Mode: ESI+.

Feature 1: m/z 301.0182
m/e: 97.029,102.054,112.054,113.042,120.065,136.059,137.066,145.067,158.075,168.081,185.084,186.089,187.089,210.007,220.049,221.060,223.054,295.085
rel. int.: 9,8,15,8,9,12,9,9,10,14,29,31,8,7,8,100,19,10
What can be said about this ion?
By mass alone: 97.029 C5H5O2+. tR 1.5 min.

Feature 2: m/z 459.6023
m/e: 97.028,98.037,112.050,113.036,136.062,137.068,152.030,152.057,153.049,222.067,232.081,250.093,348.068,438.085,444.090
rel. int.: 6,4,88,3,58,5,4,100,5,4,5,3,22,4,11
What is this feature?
By mass alone: 136.062 C5H6N5+, 112.050 C4H6N3O+. tR 1.5 min.

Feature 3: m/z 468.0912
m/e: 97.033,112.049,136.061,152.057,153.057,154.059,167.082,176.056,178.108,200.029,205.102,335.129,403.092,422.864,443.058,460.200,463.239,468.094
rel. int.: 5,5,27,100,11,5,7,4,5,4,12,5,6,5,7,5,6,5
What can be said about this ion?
Ion formula probably C17H19N5O9P+. tR 1.6 min.
Candidates for C17H18N5O9P [M+H]+, with the chance of each: Nc1nc2c(ncn2C2OC(COP(=O)(O)Oc3ccccc3C=O)C(O)C2O)c(=O)[nH]1 0.39; something else 0.61
Fragment ions: m/z 468.094 precursor; m/z 167.082 C8H11N2O2+; m/z 152.057 C5H6N5O+

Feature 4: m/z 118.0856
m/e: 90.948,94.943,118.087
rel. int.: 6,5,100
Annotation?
The ion is C5H12NO2+. A better scan would help confirm this. tR 1.6 min.

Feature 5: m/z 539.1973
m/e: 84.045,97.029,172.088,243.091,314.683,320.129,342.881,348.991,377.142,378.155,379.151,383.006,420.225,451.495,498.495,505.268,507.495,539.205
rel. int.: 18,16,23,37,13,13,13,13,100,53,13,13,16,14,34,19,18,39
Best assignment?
Losses from the precursor: C6H10O5 to 377.142. By mass alone: 97.029 C5H5O2+, 84.045 C4H6NO+. tR 2.1 min.

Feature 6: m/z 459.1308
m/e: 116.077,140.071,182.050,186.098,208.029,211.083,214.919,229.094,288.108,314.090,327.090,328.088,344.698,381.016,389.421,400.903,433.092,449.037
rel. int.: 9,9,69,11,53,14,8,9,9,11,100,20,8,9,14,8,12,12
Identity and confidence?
[M+H]+ of C16H22N6O8S; best candidate, uncertain: CSc1nc(NC(=O)NC(C(=O)O)C(C)O)c2ncn(C3OC(CO)C(O)C3O)c2n1. tR 2.1 min.
Candidates for C16H22N6O8S [M+H]+, with the chance of each: CSc1nc(NC(=O)NC(C(=O)O)C(C)O)c2ncn(C3OC(CO)C(O)C3O)c2n1 0.50; something else 0.50
Fragment ions: m/z 328.088 C11H14N5O7+; m/z 229.094 C8H13N4O4+; m/z 211.083 C8H11N4O3+; m/z 208.029 C7H6N5OS+; m/z 186.098 C6H12N5O2+; m/z 182.050 C6H8N5S+; m/z 140.071 C7H10NO2+

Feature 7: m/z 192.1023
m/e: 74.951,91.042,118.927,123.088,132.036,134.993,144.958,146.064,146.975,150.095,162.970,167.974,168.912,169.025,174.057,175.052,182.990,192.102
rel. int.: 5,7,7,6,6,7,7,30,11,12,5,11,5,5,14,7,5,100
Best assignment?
Ion formula probably C11H14NO2+. Another ion of the same compound would help confirm this. tR 2.2 min.

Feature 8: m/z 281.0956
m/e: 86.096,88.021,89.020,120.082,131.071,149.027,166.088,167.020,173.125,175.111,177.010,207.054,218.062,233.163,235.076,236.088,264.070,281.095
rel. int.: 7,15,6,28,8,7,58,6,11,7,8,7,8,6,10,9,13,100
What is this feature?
By mass alone: 86.096 C5H12N+. tR 2.2 min.

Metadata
Source: Mus musculus
MS platform: maXis
Treatment: poly I:C, Streptococcus
Material: fetal intestine
Data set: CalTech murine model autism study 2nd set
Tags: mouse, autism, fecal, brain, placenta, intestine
